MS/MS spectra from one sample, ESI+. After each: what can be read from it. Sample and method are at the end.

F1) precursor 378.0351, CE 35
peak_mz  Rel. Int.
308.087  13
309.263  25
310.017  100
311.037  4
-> Likely inorganic or metal-containing ion. A better scan would help confirm this. Observed at 40.5 min.

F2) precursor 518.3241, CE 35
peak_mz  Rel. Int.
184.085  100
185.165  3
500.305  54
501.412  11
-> Ion formula C26H49NO7P+; adduct and structure open. Class: Glycerophospholipids. A better scan would help confirm this. Observed at 40.6 min.

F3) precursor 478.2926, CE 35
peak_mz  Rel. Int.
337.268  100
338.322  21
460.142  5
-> Best ion formula, uncertain: C23H45NO7P+. Observed at 40.6 min.

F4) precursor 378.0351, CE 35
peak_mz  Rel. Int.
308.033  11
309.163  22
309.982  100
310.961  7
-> Likely inorganic or metal-containing ion. A better scan would help confirm this. Observed at 40.6 min.

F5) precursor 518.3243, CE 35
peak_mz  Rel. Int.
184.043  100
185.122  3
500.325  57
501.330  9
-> Best ion formula, uncertain: C26H49NO7P+. A better scan would help confirm this. Observed at 40.6 min.

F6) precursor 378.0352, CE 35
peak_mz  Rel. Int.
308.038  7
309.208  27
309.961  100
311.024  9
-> Likely inorganic or metal-containing ion. A better scan would help confirm this. Observed at 40.6 min.

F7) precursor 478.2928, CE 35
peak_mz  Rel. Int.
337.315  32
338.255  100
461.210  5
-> Best ion formula, uncertain: C23H45NO7P+. A better scan would help confirm this. Observed at 40.6 min.

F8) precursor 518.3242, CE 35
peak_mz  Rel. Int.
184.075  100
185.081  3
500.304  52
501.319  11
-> Tentatively the lipid LPC 18:3 (C26H48NO7P, [M+H]+). Observed at 40.6 min.

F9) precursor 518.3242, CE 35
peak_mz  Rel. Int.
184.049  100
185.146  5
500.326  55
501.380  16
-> Best ion formula, uncertain: C26H49NO7P+. A better scan would help confirm this. Observed at 40.6 min.

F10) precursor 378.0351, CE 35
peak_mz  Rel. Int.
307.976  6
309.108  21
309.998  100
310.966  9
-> Likely inorganic or metal-containing ion. A better scan would help confirm this. Observed at 40.6 min.

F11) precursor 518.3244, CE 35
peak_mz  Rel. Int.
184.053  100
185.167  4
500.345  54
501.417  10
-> Tentatively the lipid LPC 18:3 (C26H48NO7P, [M+H]+). A better scan would help confirm this. Observed at 40.7 min.

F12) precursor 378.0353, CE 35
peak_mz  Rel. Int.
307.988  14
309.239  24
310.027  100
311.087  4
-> Likely inorganic or metal-containing ion. A better scan would help confirm this. Observed at 40.7 min.

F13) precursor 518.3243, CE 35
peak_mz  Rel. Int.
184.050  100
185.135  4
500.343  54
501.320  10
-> Ion formula C26H49NO7P+; adduct and structure open. Class: Glycerophospholipids. A better scan would help confirm this. Observed at 40.7 min.

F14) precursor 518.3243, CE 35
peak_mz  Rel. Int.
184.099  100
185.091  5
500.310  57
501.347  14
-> Ion formula C26H49NO7P+; adduct and structure open. A better scan would help confirm this. Some main peaks are unassigned, so the spectrum may be mixed. Observed at 40.7 min.

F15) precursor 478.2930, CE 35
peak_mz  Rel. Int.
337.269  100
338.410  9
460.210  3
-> Best ion formula, uncertain: C23H45NO7P+. A better scan would help confirm this. Observed at 40.7 min.

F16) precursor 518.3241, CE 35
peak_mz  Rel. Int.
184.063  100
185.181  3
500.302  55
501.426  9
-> Ion formula C26H49NO7P+; adduct and structure open. Class: Glycerophospholipids. A better scan would help confirm this. Observed at 40.7 min.

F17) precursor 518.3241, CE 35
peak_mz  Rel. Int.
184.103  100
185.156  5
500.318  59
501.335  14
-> Best ion formula, uncertain: C26H49NO7P+. A better scan would help confirm this. Observed at 40.7 min.
Peak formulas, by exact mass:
- 500.318 = C26H47NO6P+ (H2O lost)

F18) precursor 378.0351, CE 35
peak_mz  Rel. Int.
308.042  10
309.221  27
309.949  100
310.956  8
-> Likely inorganic or metal-containing ion. A better scan would help confirm this. Observed at 40.7 min.

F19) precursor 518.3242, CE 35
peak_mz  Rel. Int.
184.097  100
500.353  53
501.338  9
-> Tentatively the lipid LPC 18:3 (C26H48NO7P, [M+H]+). A better scan would help confirm this. Observed at 40.7 min.
Peak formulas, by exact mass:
- 184.097 = C9H14NO3+

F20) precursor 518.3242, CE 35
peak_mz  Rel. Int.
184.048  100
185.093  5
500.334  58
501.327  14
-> Ion formula C26H49NO7P+; adduct and structure open. A better scan would help confirm this. Some main peaks are unassigned, so the spectrum may be mixed. Observed at 40.7 min.

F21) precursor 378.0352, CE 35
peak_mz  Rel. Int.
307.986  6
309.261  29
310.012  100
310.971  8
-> Likely inorganic or metal-containing ion. A better scan would help confirm this. Observed at 40.7 min.

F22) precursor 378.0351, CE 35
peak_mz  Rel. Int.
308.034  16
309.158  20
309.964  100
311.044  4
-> Likely inorganic or metal-containing ion. A better scan would help confirm this. Observed at 40.8 min.

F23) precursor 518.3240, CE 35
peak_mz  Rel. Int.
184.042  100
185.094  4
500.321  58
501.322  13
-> Best ion formula, uncertain: C26H49NO7P+. A better scan would help confirm this. Observed at 40.8 min.
Peak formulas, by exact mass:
- 185.094 = C6H18O4P+

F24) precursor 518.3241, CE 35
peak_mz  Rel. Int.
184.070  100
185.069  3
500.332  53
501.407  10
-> Best ion formula, uncertain: C26H49NO7P+. Observed at 40.8 min.

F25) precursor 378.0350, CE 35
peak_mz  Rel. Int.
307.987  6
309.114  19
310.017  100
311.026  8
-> Likely inorganic or metal-containing ion. A better scan would help confirm this. Observed at 40.8 min.

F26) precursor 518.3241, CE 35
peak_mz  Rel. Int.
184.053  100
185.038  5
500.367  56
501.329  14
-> Best ion formula, uncertain: C26H49NO7P+. A better scan would help confirm this. Observed at 40.8 min.

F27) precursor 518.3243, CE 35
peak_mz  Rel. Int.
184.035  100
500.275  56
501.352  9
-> Ion formula C26H49NO7P+; adduct and structure open. A better scan would help confirm this. Observed at 40.8 min.

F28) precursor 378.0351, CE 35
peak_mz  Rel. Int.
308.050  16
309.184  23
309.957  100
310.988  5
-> Likely inorganic or metal-containing ion. A better scan would help confirm this. Observed at 40.8 min.

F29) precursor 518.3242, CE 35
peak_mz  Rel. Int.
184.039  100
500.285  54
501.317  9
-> Tentatively the lipid LPC 18:3 (C26H48NO7P, [M+H]+). A better scan would help confirm this. Observed at 40.9 min.
Peak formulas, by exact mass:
- 184.039 = C11H6NO2+

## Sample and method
Listed for the study as a whole: Jatropha curcas, blank sample
MS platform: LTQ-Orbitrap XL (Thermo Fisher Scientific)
Run details: organism: Jatropha curcas; tissue: fruit; dev stage: stage 3; isolate: KDRI2022_SE15_JC0003
Dataset: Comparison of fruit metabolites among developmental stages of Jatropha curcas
